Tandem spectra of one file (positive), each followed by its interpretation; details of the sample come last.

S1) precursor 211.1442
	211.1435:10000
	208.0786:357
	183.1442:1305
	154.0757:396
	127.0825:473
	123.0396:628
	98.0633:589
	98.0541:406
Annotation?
Best ion formula, uncertain: C11H19N2O2+. tR 396 s.

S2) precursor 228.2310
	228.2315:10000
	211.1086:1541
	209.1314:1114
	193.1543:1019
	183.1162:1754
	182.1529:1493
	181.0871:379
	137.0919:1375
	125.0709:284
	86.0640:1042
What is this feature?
Best ion formula, uncertain: C14H30NO+. A better scan would help confirm this. tR 383 s.

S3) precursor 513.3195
	495.2966:657
	478.3001:807
	477.2997:2649 "C24H46O7P+"
	421.2564:1146
	392.1915:582
	351.1957:667 "C16H32O6P+"
	343.3332:695
	342.3099:2910
	341.3044:10000 "C21H41O3+"
	247.0561:1127
	245.1081:554
	213.0918:545 "C14H13O2+"
	193.1299:582
	186.7823:582
	155.0071:610
	120.0836:1625
	120.0674:629
	104.0496:629
Annotation?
Tentatively the lipid LPG 18:0 (C24H49O9P, [M+H]+). tR 405 s.

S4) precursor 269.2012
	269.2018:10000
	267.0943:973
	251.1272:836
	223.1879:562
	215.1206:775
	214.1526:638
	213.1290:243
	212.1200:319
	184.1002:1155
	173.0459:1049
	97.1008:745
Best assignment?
Tentatively 6PPD, CC(C)CC(C)Nc1ccc(Nc2ccccc2)cc1 (C18H24N2, [M+H]+). tR 382 s.

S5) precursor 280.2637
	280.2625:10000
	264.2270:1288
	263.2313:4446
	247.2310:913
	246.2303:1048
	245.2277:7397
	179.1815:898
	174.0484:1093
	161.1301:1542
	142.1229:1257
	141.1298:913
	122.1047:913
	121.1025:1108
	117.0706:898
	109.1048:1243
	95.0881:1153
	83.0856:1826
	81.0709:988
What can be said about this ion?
Tentatively the lipid FA 18:2 amide (C18H33NO, [M+H]+). tR 410 s.

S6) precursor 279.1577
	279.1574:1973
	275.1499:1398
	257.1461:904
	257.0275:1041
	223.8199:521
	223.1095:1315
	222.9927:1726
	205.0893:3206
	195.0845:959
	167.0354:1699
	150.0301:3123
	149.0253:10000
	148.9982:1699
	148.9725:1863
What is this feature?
Ion formula C16H23O4+; adduct and structure open. A better scan would help confirm this. Some main peaks are unassigned, so the spectrum may be mixed. tR 378 s.

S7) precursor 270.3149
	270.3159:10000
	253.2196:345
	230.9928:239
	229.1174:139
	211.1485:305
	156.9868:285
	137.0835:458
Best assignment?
Best ion formula, uncertain: C18H40N+. A better scan would help confirm this. tR 400 s.

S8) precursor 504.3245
	489.3054:597
	488.2995:2218
	487.2973:3943 "C29H44O4P+"
	487.0991:908
	431.2339:2465 "C25H36O4P+"
	376.1914:753
	376.1664:895 "C20H27NO4P+"
	375.1720:10000 "C21H28O4P+"
	366.0385:869
	327.2036:674
	319.1133:2698
	294.8804:701
	263.0463:4033
	242.1833:739
	232.9936:623
	206.1050:662
	176.1369:674
	117.0767:882
What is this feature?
Tentatively CC(C)(C)c1cc2c(c(C(C)(C)C)c1)OP(=O)(O)Oc1c(cc(C(C)(C)C)cc1C(C)(C)C)C2 (C29H43O4P, [M+NH4]+). tR 413 s.
Chance of each structure for C29H43O4P [M+NH4]+: CC(C)(C)c1cc2c(c(C(C)(C)C)c1)OP(=O)(O)Oc1c(cc(C(C)(C)C)cc1C(C)(C)C)C2, p=0.57; something else, p=0.43

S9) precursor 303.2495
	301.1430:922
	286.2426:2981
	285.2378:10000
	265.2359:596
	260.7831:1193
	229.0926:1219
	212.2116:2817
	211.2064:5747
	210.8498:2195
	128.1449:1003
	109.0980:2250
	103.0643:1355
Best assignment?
Ion formula C17H35O4+; adduct and structure open. A better scan would help confirm this. tR 392 s.

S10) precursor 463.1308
	373.0885:1230 "C21H16F3OS+"
	371.0965:1454
	357.0443:1119 "C18H8F3N2O3+"
	355.0797:1924
	303.0243:1744
	301.0583:1521
	299.0615:10000
	298.0795:1074
	297.0832:4050
	285.0002:1790
	281.0573:1343
	265.0209:1320
	250.9712:1276
	245.1194:1141
	234.0635:1119
	225.0446:1186
	223.0682:6445
	214.9583:1096
Best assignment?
Best ion formula, uncertain: C23H22F3N2O3S+. A better scan would help confirm this. tR 424 s.

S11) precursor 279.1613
	279.1628:1647
	253.2431:1433
	245.1004:2164
	236.1762:1067
	222.1258:1464
	205.0897:4023
	149.0238:10000 "C8H5O3+"
	148.9944:1250
	143.9855:1128
	140.1667:549
What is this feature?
[M+H]+ of C16H22O4; a weak lead is Dibutyl phthalate, CCCCOC(=O)c1ccccc1C(=O)OCCCC or something close to it. A better scan would help confirm this. tR 380 s.
Chance of each structure for C16H22O4 [M+H]+: Dibutyl phthalate, CCCCOC(=O)c1ccccc1C(=O)OCCCC, p=0.47; Diisobutyl phthalate, CC(C)COC(=O)c1ccccc1C(=O)OCC(C)C, p=0.03; Octyl hydrogen phthalate, CCCCCCCCOC(=O)c1ccccc1C(=O)O, p=0.03; something else, p=0.47

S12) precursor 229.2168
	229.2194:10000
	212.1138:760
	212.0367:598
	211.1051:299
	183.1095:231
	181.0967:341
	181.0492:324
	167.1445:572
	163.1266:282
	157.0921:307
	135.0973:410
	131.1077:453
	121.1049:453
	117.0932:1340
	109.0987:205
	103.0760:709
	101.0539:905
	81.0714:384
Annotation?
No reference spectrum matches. Formula: undetermined. tR 422 s.

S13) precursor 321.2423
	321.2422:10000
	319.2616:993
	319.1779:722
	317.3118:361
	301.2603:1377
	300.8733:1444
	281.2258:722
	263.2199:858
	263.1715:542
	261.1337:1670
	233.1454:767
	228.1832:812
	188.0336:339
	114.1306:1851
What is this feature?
Best ion formula, uncertain: C20H33O3+. A better scan would help confirm this. tR 402 s.

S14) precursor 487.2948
	487.2947:10000 "precursor"
	432.2271:1842
	432.1344:217
	431.2309:7896 "C25H36O4P+"
	431.1767:874
	377.1855:396 "C21H30O4P+"
	376.1749:2294
	375.1692:8662 "C21H28O4P+"
	375.0717:245
	320.1043:1285
	319.1100:3831 "C17H20O4P+"
	264.0524:1328
	263.0464:4568
	263.0049:921
	245.0099:221
	184.0894:210
	165.0748:320
	155.0875:225
Best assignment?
Tentatively CC(C)(C)c1cc2c(c(C(C)(C)C)c1)OP(=O)(O)Oc1c(cc(C(C)(C)C)cc1C(C)(C)C)C2 (C29H43O4P, [M+H]+). Class: Organic phosphoric acids and derivatives. tR 411 s.
Chance of each structure for C29H43O4P [M+H]+: CC(C)(C)c1cc2c(c(C(C)(C)C)c1)OP(=O)(O)Oc1c(cc(C(C)(C)C)cc1C(C)(C)C)C2, p=0.53; COP1(=O)Oc2c(cc(C(C)(C)C)cc2C(C)(C)C)-c2cc(C(C)(C)C)cc(C(C)(C)C)c2O1, p=0.03; CC(C)(C)c1cc(C(C)(C)C)c2cc1Cc1cc(c(C(C)(C)C)cc1C(C)(C)C)OP(=O)(O)O2, p=0.03; something else, p=0.41

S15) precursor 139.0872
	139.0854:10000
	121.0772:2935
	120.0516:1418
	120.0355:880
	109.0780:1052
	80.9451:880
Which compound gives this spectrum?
Ion formula C7H11N2O+; adduct and structure open. A better scan would help confirm this. tR 379 s.

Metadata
Species: Staphylococcus pasteuri
Mass spectrometer: maXis
Setting: healthy human skin isolate
Medium: Tryptic Soy Broth
Extract: methanol
Material: bacterial culture supernatant extract
Project: Staphylococcus healthy skin isolates
